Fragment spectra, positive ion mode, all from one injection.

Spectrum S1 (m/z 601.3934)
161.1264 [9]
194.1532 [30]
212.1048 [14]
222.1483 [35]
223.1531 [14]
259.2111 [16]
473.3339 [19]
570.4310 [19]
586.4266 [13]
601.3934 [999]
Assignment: Unassigned. Observed at 10.1 min.

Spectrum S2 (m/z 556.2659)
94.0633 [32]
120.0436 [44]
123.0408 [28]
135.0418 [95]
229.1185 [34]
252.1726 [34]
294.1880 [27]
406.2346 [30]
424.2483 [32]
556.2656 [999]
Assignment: Unassigned. Observed at 10.2 min.

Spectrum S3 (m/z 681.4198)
222.1487 [14] = C13H20NO2+
223.1547 [6]
277.1127 [5]
304.0845 [6]
307.2560 [8]
371.1660 [6]
553.3557 [9]
570.4306 [10]
664.3829 [11]
681.4199 [999] = precursor
Assignment: Likely formula C36H58N4O7 ([M+Na]+, ion C36H58N4NaO7+). A better scan would help confirm this. Estimated probability 0.85. Observed at 10.3 min.
Structure candidates for C36H58N4O7 [M+Na]+, most likely first: Fusaristatin A, C=C1NC(=O)C(C)C(CCC(C)C(=O)C=CC(C)=CCCC(C)CCCCCC)OC(=O)C(CCC(N)=O)NC(=O)C(C)CNC1=O 0.41; not listed 0.59

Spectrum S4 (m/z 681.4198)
123.0526 [286] = C4H8N2NaO+
169.0569 [253]
221.0518 [267]
224.0757 [280] = C7H14NO7+
254.1112 [366] = C9H17N3NaO4+
277.1184 [480]
535.3681 [246]
553.3603 [999]
554.3615 [389]
636.3929 [377]
Assignment: Likely formula C36H58N4O7 ([M+Na]+, ion C36H58N4NaO7+). A better scan would help confirm this. Estimated probability 0.85. Observed at 10.3 min.
Structure candidates for C36H58N4O7 [M+Na]+, most likely first: Fusaristatin A, C=C1NC(=O)C(C)C(CCC(C)C(=O)C=CC(C)=CCCC(C)CCCCCC)OC(=O)C(CCC(N)=O)NC(=O)C(C)CNC1=O 0.41; not listed 0.59

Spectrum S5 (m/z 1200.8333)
222.1466 [36] = C9H16N7+
561.3550 [11]
613.3973 [24]
613.7739 [7]
688.1395 [7]
729.6721 [14]
745.4845 [17]
790.3174 [9]
1059.6627 [13] = C52H89N11O12+•
1200.8300 [999] = precursor
Assignment: Likely formula C62H109N11O12 ([M+H]+, ion C62H110N11O12+). Class: Peptidomimetics. Estimated probability 0.74. Observed at 10.1 min.
Structure candidates for C62H109N11O12 [M+H]+, most likely first: C=C(C)C1NC(=O)C(CC(C)C)N(C)C(=O)CN(C)C(=O)C(CC)NC(=O)C(C(O)C(C)CC=CC)N(C)C(=O)C(C(C)C)N(C)C(=O)C(CC(C)C)N(C)C(=O)C(CC(C)C)N(C)C(=O)C(C)NC(=O)C(C)NC(=O)C(CC(C)C)N(C)C1=O 0.07; CCC(=O)C=CCC(C)CC(NC(=O)C1CC(C)CN1C(=O)C=CC(C)CC)C(=O)NC(C(=O)NC(C)(C)C(=O)NC(CC(C)C)C(=O)NC(CC(C)C)C(=O)NC(C)(C)C(=O)NC(C)(C)C(=O)NCCC(=O)NC(C)CN(C)C)C(O)C(C)C 0.06; CCC1NC(=O)C(C2OCC=CCC2C)N(C)C(=O)C(C(C)C)N(C)C(=O)C(CC(C)C)N(C)C(=O)C(CC(C)C)N(C)C(=O)C(C)NC(=O)C(C)NC(=O)C(CC(C)C)N(C)C(=O)C(C(C)C)NC(=O)C(CC(C)C)N(C)C(=O)CN(C)C1=O 0.04; C=CC=CCC(C)C(O)C1C(=O)NC(CC)C(=O)N(C)CC(=O)N(C)C(CCC)C(=O)NC(C(C)C)C(=O)N(C)C(CC(C)C)C(=O)NC(C)C(=O)NC(C)C(=O)N(C)C(CC(C)C)C(=O)N(C)C(CC(C)C)C(=O)N(C)C(C(C)C)C(=O)N1C 0.04; C=C(CC)C1C(=O)NC(C(C)C)C(=O)N(C)C(CC(C)C)C(=O)NC(C)C(=O)NC(C)C(=O)N(C)C(CC(C)C)C(=O)N(C)C(CC(C)C)C(=O)N(C)C(C(C)C)C(=O)N(C)C(C(O)C(C)CC=CC)C(=O)NC(CC)C(=O)N(C)CC(=O)N1C 0.03; not listed 0.76

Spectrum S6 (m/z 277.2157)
53.0394 [748] = C4H5+
55.0543 [999] = C4H7+
67.0546 [779] = C5H7+
77.0387 [390] = C6H5+
78.0424 [249]
81.0344 [121] = C5H5O+
81.0685 [637]
91.0567 [253]
93.0676 [140]
167.0726 [150]
Assignment: Composition C18H29O2+; not identified further. A better scan would help confirm this. Estimated probability 0.97. Observed at 10.0 min.

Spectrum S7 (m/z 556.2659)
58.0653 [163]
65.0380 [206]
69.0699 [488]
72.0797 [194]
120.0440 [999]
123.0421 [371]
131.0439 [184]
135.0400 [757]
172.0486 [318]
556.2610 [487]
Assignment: Fragments with one fitting formula: 72.0797 C4H10N+, 69.0699 C5H9+, 65.0380 C5H5+, 58.0653 C3H8N+. Observed at 10.2 min.

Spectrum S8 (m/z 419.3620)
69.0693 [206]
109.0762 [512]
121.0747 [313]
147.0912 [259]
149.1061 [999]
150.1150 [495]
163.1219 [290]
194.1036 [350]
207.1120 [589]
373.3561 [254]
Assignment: Neutral losses: CH2O2 to 373.3561. Formula candidates: C26H47N2O2+, score 0.79. If right, neutral C26H46N2O2, [M+H]+. Assuming C26H47N2O2+: peaks explained: 373.3561 C25H45N2+, 207.1120 C11H15N2O2+, 163.1219 C10H15N2+, 149.1061 C9H13N2+, 147.0912 C9H11N2+, 109.0762 C6H9N2+, 69.0693 C5H9+. Observed at 10.3 min.

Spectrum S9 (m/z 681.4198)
58.0641 [6] = C3H8N+
155.0961 [14]
222.1488 [33] = C13H20NO2+
259.2080 [6]
277.1110 [8] = C7H18N4NaO6+
367.2837 [5]
568.4299 [6]
570.4274 [7] = C34H56N3O4+
664.3179 [8]
681.4202 [999] = precursor
Assignment: Likely formula C36H58N4O7 ([M+Na]+, ion C36H58N4NaO7+). A better scan would help confirm this. Estimated probability 0.84. Observed at 10.2 min.
Structure candidates for C36H58N4O7 [M+Na]+, most likely first: Fusaristatin A, C=C1NC(=O)C(C)C(CCC(C)C(=O)C=CC(C)=CCCC(C)CCCCCC)OC(=O)C(CCC(N)=O)NC(=O)C(C)CNC1=O 0.41; not listed 0.59

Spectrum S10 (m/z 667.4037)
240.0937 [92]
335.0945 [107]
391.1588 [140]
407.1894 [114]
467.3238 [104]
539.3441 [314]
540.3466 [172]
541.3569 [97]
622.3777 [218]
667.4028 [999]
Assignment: Unknown. Observed at 10.3 min.

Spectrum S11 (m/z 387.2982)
55.0169 [423] = C3H3O+
58.0641 [219] = C3H8N+
69.0697 [999] = C5H9+
79.0532 [587] = C6H7+
121.0987 [310]
147.0916 [243] = C9H11N2+
262.2014 [480]
268.1114 [499]
287.0661 [418]
330.2191 [756]
Assignment: Likely formula C22H40N2O2 ([M+Na]+, ion C22H40N2NaO2+). Another ion of the same compound would help confirm this. Estimated probability 0.81. Observed at 10.2 min.

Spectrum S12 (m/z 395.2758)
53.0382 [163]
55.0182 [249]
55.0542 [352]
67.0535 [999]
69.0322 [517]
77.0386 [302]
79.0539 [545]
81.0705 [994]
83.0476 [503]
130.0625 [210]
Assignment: Fragments with one fitting formula: 81.0705 C6H9+, 79.0539 C6H7+, 77.0386 C6H5+, 67.0535 C5H7+, 55.0542 C4H7+, 55.0182 C3H3O+, 53.0382 C4H5+. Observed at 10.3 min.

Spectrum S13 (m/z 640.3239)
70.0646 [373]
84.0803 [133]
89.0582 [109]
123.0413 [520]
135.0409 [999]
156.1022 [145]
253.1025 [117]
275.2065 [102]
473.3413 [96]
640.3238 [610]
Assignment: Fragments with one fitting formula: 156.1022 C8H14NO2+, 84.0803 C5H10N+, 70.0646 C4H8N+. Observed at 10.3 min.

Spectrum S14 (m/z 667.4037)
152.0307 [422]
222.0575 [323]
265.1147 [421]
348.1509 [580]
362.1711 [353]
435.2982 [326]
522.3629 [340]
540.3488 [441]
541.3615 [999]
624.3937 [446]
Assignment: Not annotated. Observed at 10.1 min.

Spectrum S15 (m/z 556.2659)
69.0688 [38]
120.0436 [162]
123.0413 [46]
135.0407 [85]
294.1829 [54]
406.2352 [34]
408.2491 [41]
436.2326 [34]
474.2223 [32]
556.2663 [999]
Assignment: Fragments with one fitting formula: 69.0688 C5H9+. Observed at 10.2 min.

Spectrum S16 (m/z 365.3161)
69.0700 [60] = C5H9+
83.0855 [28]
85.0760 [45] = C4H9N2+
86.0599 [999] = C4H8NO+
87.0616 [84]
88.0617 [27]
95.0851 [24]
277.1383 [20]
358.2134 [21]
Assignment: Likely formula C22H40N2O2 ([M+H]+, ion C22H41N2O2+). Estimated probability 0.84. Observed at 10.3 min.
Structure candidates for C22H40N2O2 [M+H]+, most likely first: CCCCCC=CCC=CCCCCCCCC(=O)NCCCC(N)=O (in silico) 0.21; not listed 0.79

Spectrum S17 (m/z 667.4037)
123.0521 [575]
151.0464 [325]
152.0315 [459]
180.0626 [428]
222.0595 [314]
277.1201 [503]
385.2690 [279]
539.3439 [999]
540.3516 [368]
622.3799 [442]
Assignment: Neutral losses: CH3NO to 622.3799. Observed at 10.0 min.

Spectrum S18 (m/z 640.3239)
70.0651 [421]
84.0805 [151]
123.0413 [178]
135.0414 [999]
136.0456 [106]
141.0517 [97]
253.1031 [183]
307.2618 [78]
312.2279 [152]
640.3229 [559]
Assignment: Fragments with one fitting formula: 84.0805 C5H10N+, 70.0651 C4H8N+. Observed at 10.3 min.

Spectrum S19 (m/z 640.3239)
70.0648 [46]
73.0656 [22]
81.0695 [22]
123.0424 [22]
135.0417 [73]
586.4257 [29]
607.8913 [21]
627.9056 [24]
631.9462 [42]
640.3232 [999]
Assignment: Fragments with one fitting formula: 81.0695 C6H9+, 73.0656 C4H9O+, 70.0648 C4H8N+. Observed at 10.3 min.

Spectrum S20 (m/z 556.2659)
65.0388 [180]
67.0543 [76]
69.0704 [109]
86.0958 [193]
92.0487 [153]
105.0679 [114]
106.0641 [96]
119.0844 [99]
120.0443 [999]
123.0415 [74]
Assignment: Fragments with one fitting formula: 106.0641 C7H8N+, 92.0487 C6H6N+, 86.0958 C5H12N+, 69.0704 C5H9+, 67.0543 C5H7+, 65.0388 C5H5+. Observed at 10.2 min.

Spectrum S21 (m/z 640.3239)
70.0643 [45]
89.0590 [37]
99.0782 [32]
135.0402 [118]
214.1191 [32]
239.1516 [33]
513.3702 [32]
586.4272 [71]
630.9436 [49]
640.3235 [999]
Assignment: Fragments with one fitting formula: 89.0590 C4H9O2+, 70.0643 C4H8N+. Observed at 10.3 min.

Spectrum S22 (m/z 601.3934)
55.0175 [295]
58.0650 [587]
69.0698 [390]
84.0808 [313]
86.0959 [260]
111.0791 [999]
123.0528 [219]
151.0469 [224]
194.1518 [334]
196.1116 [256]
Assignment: Fragments with one fitting formula: 86.0959 C5H12N+, 84.0808 C5H10N+, 69.0698 C5H9+, 58.0650 C3H8N+, 55.0175 C3H3O+. Observed at 10.1 min.

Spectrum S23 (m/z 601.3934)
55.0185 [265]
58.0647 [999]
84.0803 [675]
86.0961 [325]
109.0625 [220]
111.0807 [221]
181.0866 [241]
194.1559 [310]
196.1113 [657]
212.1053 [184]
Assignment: Fragments with one fitting formula: 111.0807 C7H11O+, 86.0961 C5H12N+, 84.0803 C5H10N+, 58.0647 C3H8N+, 55.0185 C3H3O+. Observed at 10.2 min.

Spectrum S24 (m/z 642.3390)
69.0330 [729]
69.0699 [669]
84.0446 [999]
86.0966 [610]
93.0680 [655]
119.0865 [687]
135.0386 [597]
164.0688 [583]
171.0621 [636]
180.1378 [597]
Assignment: Fragments with one fitting formula: 86.0966 C5H12N+, 84.0446 C4H6NO+, 69.0699 C5H9+. Observed at 10.2 min.

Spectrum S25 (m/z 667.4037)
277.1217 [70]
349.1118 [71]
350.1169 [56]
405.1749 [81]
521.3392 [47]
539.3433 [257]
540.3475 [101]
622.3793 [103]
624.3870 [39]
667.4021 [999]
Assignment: Neutral losses: CH3NO to 622.3793. Observed at 10.0 min.

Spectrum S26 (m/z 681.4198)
123.0526 [317] = C4H8N2NaO+
151.0471 [207] = C5H8N2NaO2+
152.0308 [212]
180.0627 [205] = C7H11NNaO3+
224.0758 [197] = C7H14NO7+
254.1110 [274] = C9H17N3NaO4+
277.1189 [490]
534.3622 [182]
553.3607 [999]
554.3621 [396]
Assignment: Likely formula C36H58N4O7 ([M+Na]+, ion C36H58N4NaO7+). Estimated probability 0.84. Observed at 10.4 min.
Structure candidates for C36H58N4O7 [M+Na]+, most likely first: Fusaristatin A, C=C1NC(=O)C(C)C(CCC(C)C(=O)C=CC(C)=CCCC(C)CCCCCC)OC(=O)C(CCC(N)=O)NC(=O)C(C)CNC1=O 0.50; not listed 0.50

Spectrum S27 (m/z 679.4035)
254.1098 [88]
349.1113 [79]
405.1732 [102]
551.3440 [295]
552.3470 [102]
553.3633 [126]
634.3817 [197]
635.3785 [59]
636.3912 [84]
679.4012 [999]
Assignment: Neutral losses: CH3NO to 634.3817. Observed at 10.0 min.

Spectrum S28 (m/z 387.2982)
57.0674 [343]
70.0289 [493] = C3H4NO+
86.0603 [227] = C4H8NO+
117.0680 [999]
143.0803 [27]
149.1065 [294] = C9H13N2+
163.0864 [461] = C9H11N2O+
177.1005 [671] = C8H14N2NaO+
317.2201 [363] = C17H30N2NaO2+ (loss of C5H10)
331.2299 [445]
Assignment: Likely formula C22H40N2O2 ([M+Na]+, ion C22H40N2NaO2+). Another ion of the same compound would help confirm this. Estimated probability 0.74. Observed at 10.1 min.

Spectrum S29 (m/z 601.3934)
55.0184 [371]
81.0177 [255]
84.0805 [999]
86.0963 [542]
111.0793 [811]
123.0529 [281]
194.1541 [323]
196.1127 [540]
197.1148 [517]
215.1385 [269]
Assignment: Fragments with one fitting formula: 86.0963 C5H12N+, 84.0805 C5H10N+, 55.0184 C3H3O+. Observed at 10.2 min.

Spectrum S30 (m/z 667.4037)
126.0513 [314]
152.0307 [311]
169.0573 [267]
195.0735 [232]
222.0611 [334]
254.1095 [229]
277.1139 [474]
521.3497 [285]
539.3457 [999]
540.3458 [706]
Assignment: Unknown. Observed at 10.0 min.

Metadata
Organisms in the study include: Tolypocladium inflatum, Tolypocladium geodes, Tolypocladium cylindrosporum, Tolypocladium tundrense
Mass spectrometer: 6545 Q-TOF LC/MS
Study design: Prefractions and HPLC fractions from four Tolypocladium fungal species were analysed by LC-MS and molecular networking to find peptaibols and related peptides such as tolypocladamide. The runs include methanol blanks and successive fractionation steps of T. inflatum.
Preparation in this study: Fungal extracts were prefractionated and further separated by HPLC; fractions analysed on an Agilent 6545 Q-TOF LC/MS.
Project: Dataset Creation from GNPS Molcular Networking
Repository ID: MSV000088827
